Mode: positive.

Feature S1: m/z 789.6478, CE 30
185.0766(7)
184.0734(100) C5H15NO4P+
86.0963(3)
ID: Best ion formula, uncertain: C44H90N2O7P+. Confidence 0.78. The spectrum may be mixed. RT = 930 s

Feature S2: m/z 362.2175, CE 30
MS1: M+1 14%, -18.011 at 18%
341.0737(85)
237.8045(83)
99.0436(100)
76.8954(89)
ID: Best ion formula, uncertain: C17H32NO7+. This scan alone may not settle the call. Much of the strong signal is not assigned to this ion. RT = 930 s

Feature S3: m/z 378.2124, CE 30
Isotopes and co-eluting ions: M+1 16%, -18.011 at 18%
261.9135(70)
99.0443(99) C5H7O2+
97.0648(100) C6H9O+
64.0238(79)
57.0336(76) C3H5O+
ID: Ion formula C17H32NO8+; adduct and structure open. This scan alone may not settle the call. Confidence 0.94. RT = 930 s

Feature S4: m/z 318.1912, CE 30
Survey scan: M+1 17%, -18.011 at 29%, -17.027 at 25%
295.7659(43)
115.0762(39) C6H11O2+
113.0599(45) C6H9O2+
101.0597(47) C5H9O2+
99.0440(100) C5H7O2+
97.0649(48) C6H9O+
74.9884(34)
ID: Best ion formula, uncertain: C15H28NO6+. Confidence 0.87. RT = 930 s

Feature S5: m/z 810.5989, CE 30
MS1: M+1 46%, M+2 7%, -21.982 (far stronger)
810.5977(29) C44H86NNaO8P+ (precursor)
751.5300(41)
627.5317(60) C39H72NaO4+ (C5H14NO4P lost)
616.4799(8)
605.5474(29) C37H74NaO4+
506.6551(8)
296.1038(7)
184.0730(60)
146.9818(100) C2H5NaO4P+
86.0963(26) C5H12N+
ID: Ion formula C44H86NNaO8P+; adduct and structure open. This scan alone may not settle the call. Confidence 0.93. RT = 930 s

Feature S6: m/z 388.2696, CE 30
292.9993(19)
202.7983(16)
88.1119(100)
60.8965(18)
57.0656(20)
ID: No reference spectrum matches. Formula candidates: C20H38NO6+ (score 0.17, explains 37%). Fragments with one fitting formula: 88.1119 C5H14N+. The spectrum may be mixed. RT = 931 s

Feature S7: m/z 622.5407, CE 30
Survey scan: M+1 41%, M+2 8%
606.5824(40)
327.2820(23)
286.2741(44) C17H36NO2+
268.2625(100) C17H34NO+
251.2370(32) C17H31O+
250.2534(62) C17H32N+
122.8384(24)
82.0297(21)
ID: Tentatively the lipid Cer 38:3;O4 (C38H71NO5, [M+H]+). Confidence 0.77. RT = 931 s

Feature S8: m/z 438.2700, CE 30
239.1497(86)
234.0597(31) C8H12NO7+
133.0860(81) C6H13O3+
89.0597(100) C4H9O2+
ID: Best ion formula, uncertain: C20H40NO9+. The call may need more than this one scan. Confidence 0.80. The spectrum may be mixed. RT = 931 s

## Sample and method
Organism or sample type: Caenorhabditis elegans
MS platform: Thermo Orbitrap ID-X Tribrid
Study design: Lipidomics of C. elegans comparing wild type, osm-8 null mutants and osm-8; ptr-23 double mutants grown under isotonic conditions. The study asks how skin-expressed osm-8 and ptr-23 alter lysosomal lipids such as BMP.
Sample metadata: genotype: osm-8(dr170) ptr-23(dr180) double mutant; material: whole worms (day 1 adults); medium: NGM plates with OP50, 51 mM NaCl; time: day 1 adult; method: positive mode lipidomics, C18
Dataset: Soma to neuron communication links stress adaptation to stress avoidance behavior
